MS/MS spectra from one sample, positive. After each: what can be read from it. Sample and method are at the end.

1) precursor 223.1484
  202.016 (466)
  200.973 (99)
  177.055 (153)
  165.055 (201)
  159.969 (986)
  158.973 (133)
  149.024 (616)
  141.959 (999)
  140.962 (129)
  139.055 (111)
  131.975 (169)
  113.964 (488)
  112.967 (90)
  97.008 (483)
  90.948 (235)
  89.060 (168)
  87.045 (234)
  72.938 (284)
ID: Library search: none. No formula scored well. It comes off at 4.3 min. Energy setting: 30.

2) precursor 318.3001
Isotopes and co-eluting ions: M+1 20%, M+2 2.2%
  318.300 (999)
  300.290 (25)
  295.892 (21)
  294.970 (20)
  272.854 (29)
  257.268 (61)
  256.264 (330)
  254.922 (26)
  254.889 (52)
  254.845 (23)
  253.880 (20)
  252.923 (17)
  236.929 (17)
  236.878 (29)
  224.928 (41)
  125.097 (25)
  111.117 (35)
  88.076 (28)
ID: Tentative composition C18H40NO3+. This spectrum alone may not be enough to confirm it. (p = 0.81). It comes off at 3.6 min. Energy setting: 30.

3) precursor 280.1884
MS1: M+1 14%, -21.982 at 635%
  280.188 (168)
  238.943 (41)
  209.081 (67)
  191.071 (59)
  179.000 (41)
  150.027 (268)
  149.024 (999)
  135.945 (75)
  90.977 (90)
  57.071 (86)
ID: Composition C14H27NNaO3+; not identified further. This ion alone may not settle the call. It comes off at 3.2 min. Energy setting: 30.

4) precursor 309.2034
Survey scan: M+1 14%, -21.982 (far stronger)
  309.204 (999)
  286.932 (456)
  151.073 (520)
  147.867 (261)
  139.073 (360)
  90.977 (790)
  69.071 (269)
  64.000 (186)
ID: Tentative composition C16H30NaO4+. This ion alone may not settle the call. It comes off at 3.0 min. Energy setting: 30.

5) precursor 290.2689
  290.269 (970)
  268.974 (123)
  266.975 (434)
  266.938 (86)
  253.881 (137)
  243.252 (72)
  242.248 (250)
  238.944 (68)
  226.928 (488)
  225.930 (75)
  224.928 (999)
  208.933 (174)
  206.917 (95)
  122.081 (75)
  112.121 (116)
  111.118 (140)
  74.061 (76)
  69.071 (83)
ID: Tentative composition C16H36NO3+. This spectrum alone may not be enough to confirm it. Much of the strong signal is not assigned to this ion. The spectrum may be mixed. It comes off at 4.1 min. Energy setting: 30.

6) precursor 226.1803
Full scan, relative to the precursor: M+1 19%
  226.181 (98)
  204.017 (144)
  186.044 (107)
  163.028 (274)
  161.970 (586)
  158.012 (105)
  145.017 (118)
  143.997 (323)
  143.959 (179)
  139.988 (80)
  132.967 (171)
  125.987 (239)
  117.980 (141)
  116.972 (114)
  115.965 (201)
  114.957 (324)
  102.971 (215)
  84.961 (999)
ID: Tentative composition C13H24NO2+. Much of the strong signal is not assigned to this ion. It comes off at 3.2 min. Energy setting: 30.

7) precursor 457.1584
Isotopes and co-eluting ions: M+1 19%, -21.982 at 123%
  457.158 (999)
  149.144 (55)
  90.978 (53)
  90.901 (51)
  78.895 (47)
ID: Composition C21H26N2NaO8+; not identified further. This ion alone may not settle the call. It comes off at 3.0 min. Energy setting: 30.

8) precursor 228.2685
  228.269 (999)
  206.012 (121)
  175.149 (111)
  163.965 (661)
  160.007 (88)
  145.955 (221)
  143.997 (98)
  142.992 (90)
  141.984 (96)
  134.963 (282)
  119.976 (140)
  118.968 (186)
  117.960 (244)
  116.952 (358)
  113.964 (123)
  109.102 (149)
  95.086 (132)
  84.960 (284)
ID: Tentative composition C15H34N+. This spectrum alone may not be enough to confirm it. Much of the strong signal is not assigned to this ion. The spectrum may be mixed. It comes off at 3.7 min. Energy setting: 30.

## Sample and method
Source given for the study: Reticulitermes speratus
MS platform: Q Exactive
This injection: tissue: Primary king midgut content; sex: male; isolate: PKMC_MT548; organism: Reticulitermes speratus
